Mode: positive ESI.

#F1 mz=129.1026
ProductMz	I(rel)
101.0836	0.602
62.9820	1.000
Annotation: Ion formula probably C6H13N2O+. This ion alone may not settle the call. The spectrum may be mixed. Elutes at 20.0 min. CE 40.

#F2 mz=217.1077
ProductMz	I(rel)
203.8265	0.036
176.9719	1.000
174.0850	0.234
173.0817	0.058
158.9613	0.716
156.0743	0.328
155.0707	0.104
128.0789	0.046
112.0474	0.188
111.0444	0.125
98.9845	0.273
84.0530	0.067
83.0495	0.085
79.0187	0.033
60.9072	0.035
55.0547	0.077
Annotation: The ion is C10H17O5+. This ion alone may not settle the call. Much of the strong signal is not assigned to this ion. Elutes at 19.7 min. CE 40.

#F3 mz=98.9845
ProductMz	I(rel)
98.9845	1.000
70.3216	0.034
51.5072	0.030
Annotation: Ion formula probably H4O4P+. May be an in-source fragment. Elutes at 20.1 min. CE 40.

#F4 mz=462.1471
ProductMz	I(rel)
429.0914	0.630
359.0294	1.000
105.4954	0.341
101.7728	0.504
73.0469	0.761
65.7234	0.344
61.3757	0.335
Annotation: Reads as siloxane background ion. Elutes at 19.6 min. CE 40.

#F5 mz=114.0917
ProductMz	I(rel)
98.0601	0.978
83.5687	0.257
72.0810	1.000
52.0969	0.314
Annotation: Losses from the precursor: C2H2O to 72.0810. C6H12NO+; most likely C6H11NO as [M+H]+. No structure assigned. A better scan would help confirm this. Elutes at 20.0 min. CE 40.
Chance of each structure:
  Caprolactam, OC1=NCCCCC1 as [M+H]+, p=35%
  beta-Homovaline, CC(C)C(N)CC(=O)O as [M+H-H2O]+, p=6%
  not listed, p=59%

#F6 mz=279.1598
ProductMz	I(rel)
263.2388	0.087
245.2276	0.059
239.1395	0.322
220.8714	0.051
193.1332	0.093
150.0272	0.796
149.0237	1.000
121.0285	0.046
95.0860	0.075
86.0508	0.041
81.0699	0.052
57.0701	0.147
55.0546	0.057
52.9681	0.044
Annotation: Fragment formulas: 149.0237 C8H5O3+, 121.0285 C7H5O2+, 95.0860 C7H11+, 81.0699 C6H9+, 57.0701 C4H9+, 55.0546 C4H7+. C16H23O4+; most likely C16H22O4 as [M+H]+. No structure assigned. Elutes at 20.2 min. CE 40.
Chance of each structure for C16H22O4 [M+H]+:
  Dibutyl phthalate, CCCCOC(=O)c1ccccc1C(=O)OCCCC, p=30%
  Diisobutyl phthalate, CC(C)COC(=O)c1ccccc1C(=O)OCC(C)C, p=9%
  not listed, p=61%

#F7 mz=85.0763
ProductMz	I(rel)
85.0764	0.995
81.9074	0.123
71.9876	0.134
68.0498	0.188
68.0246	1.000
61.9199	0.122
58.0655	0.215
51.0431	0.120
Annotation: Losses from the precursor: NH3 to 68.0498, HCN to 58.0655. Fragments: 68.0498 C4H6N+, 58.0655 C3H8N+. Ion formula probably C4H9N2+. May be an in-source fragment. Elutes at 20.1 min. CE 40.

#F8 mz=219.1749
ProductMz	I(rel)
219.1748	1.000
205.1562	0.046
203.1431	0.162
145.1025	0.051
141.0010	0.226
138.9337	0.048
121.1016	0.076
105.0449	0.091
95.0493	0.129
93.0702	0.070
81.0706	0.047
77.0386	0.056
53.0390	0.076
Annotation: Fragments: 203.1431 C14H19O+, 121.1016 C9H13+, 95.0493 C6H7O+. The ion is C15H23O+. Elutes at 19.8 min. CE 40.
Chance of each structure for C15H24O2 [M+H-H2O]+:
  3,5-Di-tert-butyl-4-hydroxybenzyl alcohol, CC(C)(C)c1cc(CO)cc(C(C)(C)C)c1O, p=30%
  not listed, p=70%

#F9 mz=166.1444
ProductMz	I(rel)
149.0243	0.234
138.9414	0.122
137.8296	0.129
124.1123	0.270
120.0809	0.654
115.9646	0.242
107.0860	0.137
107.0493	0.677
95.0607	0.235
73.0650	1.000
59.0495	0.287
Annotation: Fragment formulas: 73.0650 C4H9O+, 59.0495 C3H7O+. C7H20NO3+; most likely C7H16O3 as [M+NH4]+. No structure assigned. Much of the strong signal is not assigned to this ion. Elutes at 19.7 min. CE 40.

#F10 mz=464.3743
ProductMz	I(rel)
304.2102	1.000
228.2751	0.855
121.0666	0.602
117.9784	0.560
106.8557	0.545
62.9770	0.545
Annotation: Ion formula probably C28H50NO4+. Much of the strong signal is not assigned to this ion. Elutes at 20.0 min. CE 40.

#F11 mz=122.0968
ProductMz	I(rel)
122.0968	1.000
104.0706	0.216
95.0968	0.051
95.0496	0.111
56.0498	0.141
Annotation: C8H12N+; most likely C8H11N as [M+H]+. No structure assigned. The spectrum may be mixed. Elutes at 20.0 min. CE 40.

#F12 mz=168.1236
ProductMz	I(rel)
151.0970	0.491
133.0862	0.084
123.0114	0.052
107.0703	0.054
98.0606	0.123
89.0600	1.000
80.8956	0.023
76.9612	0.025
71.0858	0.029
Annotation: Losses from the precursor: NH3 to 151.0970. Main product ions: 151.0970 C6H15O4+, 133.0862 C6H13O3+, 107.0703 C4H11O3+, 89.0600 C4H9O2+. Tentatively Triethylene glycol, OCCOCCOCCO or a related isomer (C6H14O4, [M+NH4]+). Likely class: Organooxygen compounds. Elutes at 20.1 min. CE 40.
Chance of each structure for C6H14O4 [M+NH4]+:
  Triethylene glycol, OCCOCCOCCO, p=49%
  not listed, p=51%

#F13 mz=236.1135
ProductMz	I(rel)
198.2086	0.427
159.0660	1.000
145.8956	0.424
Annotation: Tentatively triacetin, CC(=O)OCC(COC(C)=O)OC(C)=O or a related isomer (C9H14O6, [M+NH4]+). Elutes at 19.8 min. CE 40.
Chance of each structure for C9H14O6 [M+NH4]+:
  triacetin, CC(=O)OCC(COC(C)=O)OC(C)=O, p=41%
  not listed, p=59%

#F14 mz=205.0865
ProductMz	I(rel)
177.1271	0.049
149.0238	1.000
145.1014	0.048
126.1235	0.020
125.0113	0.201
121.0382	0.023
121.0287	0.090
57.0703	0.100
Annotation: Losses from the precursor: C4H8 to 149.0238. Assigned ions: 149.0238 C8H5O3+, 121.0287 C7H5O2+, 57.0703 C4H9+. C12H13O3+; most likely C12H12O3 as [M+H]+. No structure assigned. The spectrum may be mixed. Elutes at 19.8 min. CE 40.
Chance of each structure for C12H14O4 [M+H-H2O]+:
  Monobutyl phthalate, CCCCOC(=O)c1ccccc1C(=O)O, p=19%
  not listed, p=81%

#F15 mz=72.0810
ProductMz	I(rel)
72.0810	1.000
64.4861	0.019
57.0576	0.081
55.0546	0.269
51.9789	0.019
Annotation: Losses from the precursor: NH3 to 55.0546. The ion is C4H10N+. Elutes at 20.3 min. CE 40.

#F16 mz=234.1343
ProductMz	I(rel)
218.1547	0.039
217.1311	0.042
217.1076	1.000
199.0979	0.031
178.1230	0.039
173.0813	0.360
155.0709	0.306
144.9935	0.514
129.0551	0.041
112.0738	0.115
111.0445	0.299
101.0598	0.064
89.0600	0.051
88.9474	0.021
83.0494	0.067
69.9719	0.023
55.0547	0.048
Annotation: Losses from the precursor: NH3 to 217.1076. Fragments: 217.1076 C10H17O5+, 173.0813 C8H13O4+. [M+NH4]+ of C10H16O5; probably Lactone G (AA-DEG), O=C1CCCCC(=O)OCCOCCO1 or a near isomer. Elutes at 20.1 min. CE 40.
Chance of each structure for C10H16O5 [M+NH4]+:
  Lactone G (AA-DEG), O=C1CCCCC(=O)OCCOCCO1, p=42%
  not listed, p=58%

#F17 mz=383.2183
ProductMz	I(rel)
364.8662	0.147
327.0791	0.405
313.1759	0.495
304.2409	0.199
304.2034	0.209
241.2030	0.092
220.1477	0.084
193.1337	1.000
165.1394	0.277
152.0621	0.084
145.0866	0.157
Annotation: By mass alone: 165.1394 C10H17N2+, 145.0866 C7H13O3+. Formula: undetermined. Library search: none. Elutes at 20.2 min. CE 40.

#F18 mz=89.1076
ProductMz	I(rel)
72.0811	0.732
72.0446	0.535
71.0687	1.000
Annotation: Losses from the precursor: NH3 to 72.0811. Ion formula probably C4H13N2+. The spectrum may be mixed. Elutes at 19.9 min. CE 40.

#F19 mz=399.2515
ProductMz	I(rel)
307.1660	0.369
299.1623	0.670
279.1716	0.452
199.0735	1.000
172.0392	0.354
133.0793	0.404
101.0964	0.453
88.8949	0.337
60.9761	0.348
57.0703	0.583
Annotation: Fragments: 299.1623 C12H28O6P+, 199.0735 C6H16O5P+, 101.0964 C6H13O+, 57.0703 C4H9+. [M+H]+ of C18H39O7P; best candidate, uncertain: Tri(butoxyethyl)phosphate, CCCCOCCOP(=O)(OCCOCCCC)OCCOCCCC. Elutes at 20.0 min. CE 40.
Chance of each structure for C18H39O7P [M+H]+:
  Tri(butoxyethyl)phosphate, CCCCOCCOP(=O)(OCCOCCCC)OCCOCCCC, p=66%
  tris[1-(2-methylpropoxy)ethyl] phosphate, CC(C)COC(C)OP(=O)(OC(C)OCC(C)C)OC(C)OCC(C)C, p=5%
  not listed, p=29%

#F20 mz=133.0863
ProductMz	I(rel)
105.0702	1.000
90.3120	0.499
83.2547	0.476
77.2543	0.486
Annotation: The ion is C6H13O3+. This ion alone may not settle the call. Elutes at 19.9 min. CE 40.

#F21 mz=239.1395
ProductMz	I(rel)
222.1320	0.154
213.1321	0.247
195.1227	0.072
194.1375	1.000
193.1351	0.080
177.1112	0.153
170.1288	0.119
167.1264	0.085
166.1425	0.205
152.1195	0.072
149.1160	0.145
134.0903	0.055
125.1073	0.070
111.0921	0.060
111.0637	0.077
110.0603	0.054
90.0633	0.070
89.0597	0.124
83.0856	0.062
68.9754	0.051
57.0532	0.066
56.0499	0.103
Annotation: Ion formula probably C12H19N2O3+. This ion alone may not settle the call. Much of the strong signal is not assigned to this ion. Elutes at 20.0 min. CE 40.

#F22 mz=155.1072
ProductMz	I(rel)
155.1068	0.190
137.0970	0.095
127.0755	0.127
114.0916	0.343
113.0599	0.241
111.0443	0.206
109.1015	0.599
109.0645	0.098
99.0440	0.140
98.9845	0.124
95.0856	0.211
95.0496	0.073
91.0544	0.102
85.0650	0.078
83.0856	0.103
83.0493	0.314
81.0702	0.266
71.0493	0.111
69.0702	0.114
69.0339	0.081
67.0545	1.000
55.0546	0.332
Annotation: Losses from the precursor: C3H6 to 113.0599, CH2O2 to 109.1015, C4H8 to 99.0440, C2H4O2 to 95.0856. Peaks explained: 109.1015 C8H13+, 67.0545 C5H7+. C9H15O2+; most likely C9H14O2 as [M+H]+. No structure assigned. Elutes at 20.0 min. CE 40.

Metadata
Acquired on: Thermo Q Exactive HF-X Orbitrap
Run details: run type: pooled QC; method: positive ion data-dependent MS/MS; material: Blood (serum); chromatography: HILIC; SeQuant ZIC- pHILIC (150 x 2.1mm,5um)
Study: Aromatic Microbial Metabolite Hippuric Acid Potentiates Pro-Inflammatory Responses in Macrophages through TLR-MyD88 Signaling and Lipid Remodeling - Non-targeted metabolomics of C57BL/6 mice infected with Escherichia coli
